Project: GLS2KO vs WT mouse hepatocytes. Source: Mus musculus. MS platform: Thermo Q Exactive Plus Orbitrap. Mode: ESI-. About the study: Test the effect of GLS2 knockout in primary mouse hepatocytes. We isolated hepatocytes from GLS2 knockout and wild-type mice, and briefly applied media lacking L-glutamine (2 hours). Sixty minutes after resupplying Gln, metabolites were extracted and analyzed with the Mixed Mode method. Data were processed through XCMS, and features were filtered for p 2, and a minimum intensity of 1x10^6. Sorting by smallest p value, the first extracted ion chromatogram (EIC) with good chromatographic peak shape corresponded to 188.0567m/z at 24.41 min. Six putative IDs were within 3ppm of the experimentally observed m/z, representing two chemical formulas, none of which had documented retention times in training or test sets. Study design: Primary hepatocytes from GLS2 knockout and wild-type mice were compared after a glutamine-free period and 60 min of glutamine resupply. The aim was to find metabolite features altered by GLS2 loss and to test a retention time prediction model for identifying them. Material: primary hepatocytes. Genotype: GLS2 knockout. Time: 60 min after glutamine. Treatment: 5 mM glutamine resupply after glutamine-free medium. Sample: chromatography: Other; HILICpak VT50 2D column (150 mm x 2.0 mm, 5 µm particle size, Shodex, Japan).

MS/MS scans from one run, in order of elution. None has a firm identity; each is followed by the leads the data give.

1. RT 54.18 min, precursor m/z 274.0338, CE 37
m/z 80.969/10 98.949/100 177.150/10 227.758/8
Reads as inorganic or metal-containing ion.

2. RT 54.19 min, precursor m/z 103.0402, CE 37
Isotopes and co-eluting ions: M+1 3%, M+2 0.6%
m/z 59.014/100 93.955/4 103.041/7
The ion is C4H7O3-. This scan alone may not settle the call.
Peak formulas, by exact mass: 59.014 C2H3O2- | 103.041 precursor

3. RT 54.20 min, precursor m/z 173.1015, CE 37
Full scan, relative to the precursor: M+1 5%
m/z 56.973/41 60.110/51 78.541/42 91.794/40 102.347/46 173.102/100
Best ion formula, uncertain: C8H14NO3-. What was isolated is the M+1 isotope of that ion.

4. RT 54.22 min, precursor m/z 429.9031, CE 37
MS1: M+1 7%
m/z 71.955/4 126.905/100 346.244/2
Reads as inorganic or metal-containing ion.

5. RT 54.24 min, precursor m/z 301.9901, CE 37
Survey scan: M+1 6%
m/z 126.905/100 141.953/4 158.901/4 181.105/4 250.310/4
Reads as inorganic or metal-containing ion.

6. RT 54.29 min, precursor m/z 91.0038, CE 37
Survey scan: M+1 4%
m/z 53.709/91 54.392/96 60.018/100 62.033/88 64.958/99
Best ion formula, uncertain: C2H3O4-. Much of the strong signal is not assigned to this ion.

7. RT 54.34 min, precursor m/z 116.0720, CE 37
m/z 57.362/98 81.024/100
Best ion formula, uncertain: C5H10NO2-. May be an in-source fragment. Much of the strong signal is not assigned to this ion. The spectrum may be mixed.

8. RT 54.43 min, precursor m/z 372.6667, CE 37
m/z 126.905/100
Reads as inorganic or metal-containing ion. The spectrum may be mixed.
